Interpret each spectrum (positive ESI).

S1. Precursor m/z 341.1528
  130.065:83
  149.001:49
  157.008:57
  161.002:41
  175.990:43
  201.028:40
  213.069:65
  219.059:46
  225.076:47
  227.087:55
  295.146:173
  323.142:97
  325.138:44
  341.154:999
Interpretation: Precursor loses H2O to 323.142, CH2O2 to 295.146. By mass alone: 130.065 C9H8N+. Commonly read as 130.065 (indole methylene), though other structures fit. RT = 9.1 min

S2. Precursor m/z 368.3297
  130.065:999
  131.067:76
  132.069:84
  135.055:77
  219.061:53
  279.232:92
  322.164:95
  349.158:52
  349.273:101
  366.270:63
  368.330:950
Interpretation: By mass alone: 130.065 C9H8N+. Commonly read as 130.065 (indole methylene), though other structures fit. Ranked ion formulas (unconfirmed): C26H42N+, score 0.10. RT = 9.2 min

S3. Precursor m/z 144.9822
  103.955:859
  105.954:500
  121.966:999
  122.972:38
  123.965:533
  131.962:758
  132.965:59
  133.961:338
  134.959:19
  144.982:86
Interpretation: Likely inorganic or metal-containing ion. Estimated probability 0.80. RT = 9.2 min

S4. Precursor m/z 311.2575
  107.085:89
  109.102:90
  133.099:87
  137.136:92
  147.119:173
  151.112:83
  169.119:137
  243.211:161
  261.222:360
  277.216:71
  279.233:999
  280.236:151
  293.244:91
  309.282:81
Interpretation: A weak lead: FA 18:2;O methyl ester, C19H34O3, [M+H]+. Estimated probability 0.58. RT = 9.3 min

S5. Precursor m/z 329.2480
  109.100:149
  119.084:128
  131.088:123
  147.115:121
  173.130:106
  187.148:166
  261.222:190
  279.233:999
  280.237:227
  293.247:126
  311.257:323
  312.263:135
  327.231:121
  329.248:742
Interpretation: Tentative composition C22H33O2+. RT = 9.3 min

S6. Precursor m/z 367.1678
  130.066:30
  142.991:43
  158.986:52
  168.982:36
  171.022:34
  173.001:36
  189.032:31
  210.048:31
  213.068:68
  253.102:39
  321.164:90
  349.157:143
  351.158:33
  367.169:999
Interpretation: Precursor loses H2O to 349.157. RT = 9.3 min

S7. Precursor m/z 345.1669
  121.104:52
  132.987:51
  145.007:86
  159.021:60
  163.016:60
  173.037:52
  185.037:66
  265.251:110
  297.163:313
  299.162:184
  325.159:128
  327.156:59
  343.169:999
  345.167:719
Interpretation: Precursor loses HF to 325.159, CH2O2 to 299.162, CH4S to 297.163. RT = 9.5 min

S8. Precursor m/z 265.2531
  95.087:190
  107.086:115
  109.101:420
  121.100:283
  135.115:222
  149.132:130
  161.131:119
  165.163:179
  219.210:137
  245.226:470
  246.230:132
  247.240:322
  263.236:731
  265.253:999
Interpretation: Precursor loses C2H6O to 219.210. The ion is C18H33O+. Possibly formed in the source. RT = 9.5 min

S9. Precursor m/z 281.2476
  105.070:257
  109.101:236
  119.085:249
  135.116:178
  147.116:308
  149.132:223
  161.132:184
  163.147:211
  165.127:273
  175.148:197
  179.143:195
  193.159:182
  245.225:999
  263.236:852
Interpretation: Precursor loses H2O to 263.236, 2 H2O to 245.225. Likely formula C18H32O2 ([M+H]+, ion C18H33O2+). Likely class: Fatty Acyls. Estimated probability 0.81. RT = 9.5 min

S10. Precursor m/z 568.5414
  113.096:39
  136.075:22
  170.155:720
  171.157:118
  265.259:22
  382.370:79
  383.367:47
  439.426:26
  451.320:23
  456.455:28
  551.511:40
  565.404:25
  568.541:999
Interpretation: By mass alone: 170.155 C10H20NO+. Ranked ion formulas (unconfirmed): C34H70N3O3+, score 0.68. The first would be C34H69N3O3 as [M+H]+. RT = 9.5 min

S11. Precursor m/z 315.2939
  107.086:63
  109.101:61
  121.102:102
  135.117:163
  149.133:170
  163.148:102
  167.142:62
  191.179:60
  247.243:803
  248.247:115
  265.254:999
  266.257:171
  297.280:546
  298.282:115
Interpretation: By mass alone: 109.101 C8H13+, 107.086 C8H11+. RT = 9.6 min

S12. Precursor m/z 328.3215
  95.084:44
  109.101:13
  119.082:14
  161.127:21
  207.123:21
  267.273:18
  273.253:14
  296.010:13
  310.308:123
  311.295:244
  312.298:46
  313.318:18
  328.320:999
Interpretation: Precursor loses NH3 to 311.295. [M+H]+ of C20H41NO2; a weak lead is NAE 18:0, CCCCCCCCCCCCCCCCCC(=O)NCCO or something close to it. This scan alone may not settle the call. Estimated probability 0.52. RT = 9.6 min.
Chance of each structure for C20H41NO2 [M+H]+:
- NAE 18:0, CCCCCCCCCCCCCCCCCC(=O)NCCO (52%)
- N-(3-hydroxypropyl)heptadecanamide, CCCCCCCCCCCCCCCCC(=O)NCCCO (3%)
- not listed (45%)

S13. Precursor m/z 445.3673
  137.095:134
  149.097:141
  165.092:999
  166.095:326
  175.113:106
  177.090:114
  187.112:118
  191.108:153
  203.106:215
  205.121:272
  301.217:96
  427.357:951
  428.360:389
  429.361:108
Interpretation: Precursor loses H2O to 427.357. Likely formula C29H48O3 ([M+H]+, ion C29H49O3+). Likely class: Prenol lipids. Estimated probability 0.81. RT = 9.7 min.
Chance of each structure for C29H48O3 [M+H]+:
- Cc1c(C)c2c(c(C)c1O)CC(=O)C(C)(CCCC(C)CCCC(C)CCCC(C)C)O2 (4%)
- Cc1c(C)c2c(c(C)c1O)CCC(C)(CCCC(C)CCCC(C)CCCC(C)C=O)O2 (in silico) (3%)
- Cc1c(C)c2c(c(C)c1O)CCC(C)(CCCC(C)CCCC(C)CCCC1(C)CO1)O2 (in silico) (3%)
- not listed (90%)

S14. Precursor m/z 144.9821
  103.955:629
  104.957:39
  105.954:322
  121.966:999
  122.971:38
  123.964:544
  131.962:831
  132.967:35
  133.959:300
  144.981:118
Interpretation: Likely inorganic or metal-containing ion. Estimated probability 0.80. RT = 9.7 min

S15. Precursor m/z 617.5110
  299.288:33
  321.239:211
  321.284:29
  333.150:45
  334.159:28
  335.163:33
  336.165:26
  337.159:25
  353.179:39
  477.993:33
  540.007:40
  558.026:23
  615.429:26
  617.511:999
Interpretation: The ion is C37H70NaO5+. This scan alone may not settle the call. RT = 9.7 min

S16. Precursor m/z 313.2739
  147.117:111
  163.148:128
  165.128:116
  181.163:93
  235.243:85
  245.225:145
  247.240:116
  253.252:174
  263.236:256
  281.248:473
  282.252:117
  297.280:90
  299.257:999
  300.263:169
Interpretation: Precursor loses CH4O to 281.248, C2H4O2 to 253.252. Likely formula C19H36O3 ([M+H]+, ion C19H37O3+). Likely class: Fatty Acyls. Estimated probability 0.89. RT = 9.7 min.
Chance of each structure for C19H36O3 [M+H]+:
- Methyl 10-oxooctadecanoate, CCCCCCCCC(=O)CCCCCCCCC(=O)OC (44%)
- not listed (56%)

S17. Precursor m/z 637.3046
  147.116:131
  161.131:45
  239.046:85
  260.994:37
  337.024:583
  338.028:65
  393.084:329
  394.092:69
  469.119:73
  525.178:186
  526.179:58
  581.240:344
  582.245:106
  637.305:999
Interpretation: Precursor loses C4H8 to 581.240. Tentative composition C33H51O8P2+. Estimated probability 0.58. RT = 9.8 min.
Chance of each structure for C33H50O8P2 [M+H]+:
- CC(C)(C)c1ccc(OP2(=O)OCC3(CO2)COP(=O)(Oc2ccc(C(C)(C)C)cc2C(C)(C)C)OC3)c(C(C)(C)C)c1 (47%)
- not listed (53%)

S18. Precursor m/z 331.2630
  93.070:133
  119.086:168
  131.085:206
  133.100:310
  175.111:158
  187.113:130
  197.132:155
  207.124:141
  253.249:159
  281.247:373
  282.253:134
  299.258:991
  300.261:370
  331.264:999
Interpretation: Tentative composition C22H35O2+. RT = 9.8 min

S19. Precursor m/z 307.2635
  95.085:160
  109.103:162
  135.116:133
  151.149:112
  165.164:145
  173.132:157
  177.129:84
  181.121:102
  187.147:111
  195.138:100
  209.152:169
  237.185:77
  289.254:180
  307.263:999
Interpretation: Precursor loses H2O to 289.254. The ion is C20H35O2+. RT = 9.8 min

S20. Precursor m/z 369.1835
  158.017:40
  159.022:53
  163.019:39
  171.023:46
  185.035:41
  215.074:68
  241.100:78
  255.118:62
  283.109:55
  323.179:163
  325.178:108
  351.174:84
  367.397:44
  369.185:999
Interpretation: Precursor loses H2O to 351.174, CH2O2 to 323.179. RT = 9.8 min

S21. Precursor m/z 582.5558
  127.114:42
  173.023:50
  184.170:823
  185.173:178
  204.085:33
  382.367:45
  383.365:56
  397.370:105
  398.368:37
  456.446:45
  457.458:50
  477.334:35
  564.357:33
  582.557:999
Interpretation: Ranked ion formulas (unconfirmed): C35H72N3O3+, score 0.57. The first would be C35H71N3O3 as [M+H]+. RT = 9.9 min

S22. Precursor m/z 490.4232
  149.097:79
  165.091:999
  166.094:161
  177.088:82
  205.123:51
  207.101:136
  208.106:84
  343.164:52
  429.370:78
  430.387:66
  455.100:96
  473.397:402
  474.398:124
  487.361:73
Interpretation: Precursor loses NH3 to 473.397. [M+NH4]+ of C31H52O3; a weak lead is alpha-TOCHOPHERYL ACETATE, CC(=O)Oc1c(C)c(C)c2c(c1C)CCC(C)(CCCC(C)CCCC(C)CCCC(C)C)O2 or something close to it. Estimated probability 0.63. RT = 9.9 min.
Chance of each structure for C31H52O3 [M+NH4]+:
- alpha-TOCHOPHERYL ACETATE, CC(=O)Oc1c(C)c(C)c2c(c1C)CCC(C)(CCCC(C)CCCC(C)CCCC(C)C)O2 (47%)
- CCCCCCCCCCCCCCCCC1(C)CCc2c(C)c(OC(C)=O)c(C)c(C)c2O1 (7%)
- C=C(CCCC(C)CCCC(C)CCCC(C)C)CCc1c(C)c(OC(C)=O)c(C)c(C)c1O (5%)
- CC(=O)Cc1c(O)c(C)c(C)c2c1CCC(C)(CCCC(C)CCCC(C)CCCC(C)C)O2 (4%)
- not listed (37%)

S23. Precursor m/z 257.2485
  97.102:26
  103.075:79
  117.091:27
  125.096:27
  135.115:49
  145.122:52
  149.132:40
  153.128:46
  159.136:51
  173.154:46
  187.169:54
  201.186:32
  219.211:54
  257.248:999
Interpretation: Precursor loses C4H8 to 201.186. Tentative composition C16H33O2+. RT = 10.0 min

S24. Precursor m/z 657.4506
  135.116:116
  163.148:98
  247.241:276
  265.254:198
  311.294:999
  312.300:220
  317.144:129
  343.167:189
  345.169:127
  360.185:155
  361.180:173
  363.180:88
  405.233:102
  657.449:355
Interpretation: By mass alone: 163.148 C12H19+, 135.116 C10H15+. RT = 10.0 min

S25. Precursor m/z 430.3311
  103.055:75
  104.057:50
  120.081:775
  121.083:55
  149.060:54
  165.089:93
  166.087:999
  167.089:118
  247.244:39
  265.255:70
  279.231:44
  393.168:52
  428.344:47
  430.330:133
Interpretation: A weak lead: FA 18:1 amide of phenylalanine, C27H43NO3, [M+H]+. Estimated probability 0.52. RT = 10.0 min

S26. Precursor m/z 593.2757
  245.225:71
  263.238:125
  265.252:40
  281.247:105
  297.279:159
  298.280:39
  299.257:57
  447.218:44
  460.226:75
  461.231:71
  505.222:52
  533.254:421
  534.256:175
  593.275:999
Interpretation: Precursor loses C2H4O2 to 533.254, C5H8O4 to 461.231, C6H10O4 to 447.218. Tentative composition C35H37N4O5+. RT = 10.0 min

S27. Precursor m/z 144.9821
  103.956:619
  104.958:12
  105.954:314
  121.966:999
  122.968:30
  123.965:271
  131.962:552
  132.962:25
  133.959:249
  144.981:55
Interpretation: Likely inorganic or metal-containing ion. Estimated probability 0.80. RT = 10.2 min

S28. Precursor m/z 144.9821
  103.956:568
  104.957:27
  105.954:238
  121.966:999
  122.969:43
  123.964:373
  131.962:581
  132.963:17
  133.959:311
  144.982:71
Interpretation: Likely inorganic or metal-containing ion. Estimated probability 0.80. RT = 10.3 min

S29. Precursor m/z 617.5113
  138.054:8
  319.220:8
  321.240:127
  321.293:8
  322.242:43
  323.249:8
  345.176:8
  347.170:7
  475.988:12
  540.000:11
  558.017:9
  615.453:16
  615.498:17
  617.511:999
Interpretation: Tentative composition C37H70NaO5+. Estimated probability 0.73. RT = 10.3 min

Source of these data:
Species: Homo sapiens
Mass spectrometer: maXis
Study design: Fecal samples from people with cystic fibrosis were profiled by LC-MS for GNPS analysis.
Run details: clinical group: cystic fibrosis; material: feces
Title: CF Fecal study
Tags: cystic fibrosis, fecal
